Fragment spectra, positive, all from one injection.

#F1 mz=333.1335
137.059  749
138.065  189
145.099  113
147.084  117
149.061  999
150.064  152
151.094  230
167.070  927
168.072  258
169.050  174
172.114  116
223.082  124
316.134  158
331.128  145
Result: Tentative composition C18H21O6+. Some main peaks are unassigned, so the spectrum may be mixed. RT 133 s.

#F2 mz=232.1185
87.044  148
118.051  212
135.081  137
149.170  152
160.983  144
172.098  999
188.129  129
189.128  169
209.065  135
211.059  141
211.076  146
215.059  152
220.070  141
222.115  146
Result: Tentative composition C10H18NO5+. Some main peaks are unassigned, so the spectrum may be mixed. RT 133 s.

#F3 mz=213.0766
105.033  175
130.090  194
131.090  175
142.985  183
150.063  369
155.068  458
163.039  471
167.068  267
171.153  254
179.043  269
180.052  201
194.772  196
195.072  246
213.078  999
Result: Tentative composition C10H13O5+. Some main peaks are unassigned, so the spectrum may be mixed. RT 137 s.

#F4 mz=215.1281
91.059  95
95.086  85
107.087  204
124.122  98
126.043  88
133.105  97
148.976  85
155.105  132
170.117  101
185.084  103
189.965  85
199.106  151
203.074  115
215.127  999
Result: Tentative composition C11H19O4+. RT 143 s.

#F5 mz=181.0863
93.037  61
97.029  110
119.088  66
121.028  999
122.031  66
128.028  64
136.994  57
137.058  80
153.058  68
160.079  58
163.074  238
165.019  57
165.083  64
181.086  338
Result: Likely formula C10H12O3 ([M+H]+, ion C10H13O3+). RT 150 s.
Fragment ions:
  181.086 C10H13O3+ precursor
  137.058 C8H9O2+ (C2H4O lost)
  121.028 C7H5O2+ (C3H8O lost)
  97.029 C5H5O2+ (C5H8O lost)

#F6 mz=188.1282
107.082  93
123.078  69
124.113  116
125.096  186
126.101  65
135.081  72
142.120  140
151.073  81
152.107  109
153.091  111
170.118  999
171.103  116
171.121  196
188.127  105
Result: Likely formula C9H17NO3 ([M+H]+, ion C9H18NO3+). RT 154 s.
Structure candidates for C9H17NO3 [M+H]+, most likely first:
  8-amino-7-oxononanoic acid, CC(N)C(=O)CCCCCC(=O)O, p=0.15
  9-amino-8-oxononanoic acid, NCC(=O)CCCCCCC(=O)O, p=0.05
  9-amino-9-oxononanoic acid, NC(=O)CCCCCCCC(=O)O, p=0.04
  other, p=0.76
Fragment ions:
  188.127 C9H18NO3+ precursor
  171.103 C9H15O3+ (NH3 lost)
  170.118 C9H16NO2+ (H2O lost)
  153.091 C9H13O2+ (H2O + NH3 lost)
  152.107 C9H14NO+ (2 H2O lost)
  135.081 C9H11O+ (2 H2O + NH3 lost)
  125.096 C8H13O+ (CH5NO2 lost)
  124.113 C8H14N+ (CH2O2 + H2O lost)

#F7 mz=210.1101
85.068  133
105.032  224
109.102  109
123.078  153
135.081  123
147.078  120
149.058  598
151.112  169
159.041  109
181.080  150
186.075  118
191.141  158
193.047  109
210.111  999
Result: Tentative composition C9H17NNaO3+. This ion alone may not settle the call. RT 156 s.

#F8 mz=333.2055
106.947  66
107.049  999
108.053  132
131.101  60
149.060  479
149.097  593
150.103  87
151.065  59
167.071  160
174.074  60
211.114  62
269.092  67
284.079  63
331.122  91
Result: Tentative composition C20H29O4+. RT 174 s.
Fragment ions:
  167.071 C9H11O3+
  149.097 C10H13O+
  149.060 C9H9O2+
  107.049 C7H7O+

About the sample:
Species: Homo sapiens
Instrument: maXis (Bruker Daltonics maXis series)
Preparation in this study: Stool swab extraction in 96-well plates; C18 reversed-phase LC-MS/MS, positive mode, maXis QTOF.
Material: human stool
Data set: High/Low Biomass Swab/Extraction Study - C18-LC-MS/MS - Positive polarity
Tags: HighBiomass, LowBiomass
